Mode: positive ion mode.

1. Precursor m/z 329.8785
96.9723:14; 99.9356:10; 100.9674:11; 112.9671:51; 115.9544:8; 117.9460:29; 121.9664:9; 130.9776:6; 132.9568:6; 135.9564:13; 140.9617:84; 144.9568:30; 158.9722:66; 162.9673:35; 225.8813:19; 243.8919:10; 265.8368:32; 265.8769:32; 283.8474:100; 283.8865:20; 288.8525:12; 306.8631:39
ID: Reads as inorganic or metal-containing ion. (p = 0.80). tR 15.1 min.

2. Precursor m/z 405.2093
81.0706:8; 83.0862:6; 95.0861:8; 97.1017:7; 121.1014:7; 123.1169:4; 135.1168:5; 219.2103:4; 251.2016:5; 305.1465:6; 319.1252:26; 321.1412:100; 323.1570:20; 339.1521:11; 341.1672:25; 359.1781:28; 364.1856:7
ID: Formula: undetermined. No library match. tR 15.1 min.

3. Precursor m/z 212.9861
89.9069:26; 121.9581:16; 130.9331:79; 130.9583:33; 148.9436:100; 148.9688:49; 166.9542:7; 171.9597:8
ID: Reads as inorganic or metal-containing ion. (p = 0.80). tR 15.2 min.

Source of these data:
Acquired on: Q Exactive
Study design: A standard mixture of siderophores was infused with a mixture of metals (Zn, Fe, Cu, Co, Ni, Mn) to study metal binding. Runs compare metal addition at 50 and 100 concentration versus no added metal, at acidic and basic pH.
Preparation in this study: Siderophore standard mixtures with or without mixed metal addition, measured at pH 2 and pH 8 on a Q Exactive; QC, blank and wash runs included.
Dose: 50
Material: siderophore standard mixture
Setting: pH 2
Treatment: mixed metals added (Zn, Fe, Cu, Co, Ni, Mn)
Run type: standard
Title: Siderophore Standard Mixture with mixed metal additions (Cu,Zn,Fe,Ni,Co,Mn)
Tags: metal addition, siderophore, ionophore, copper, iron, zinc
Accession: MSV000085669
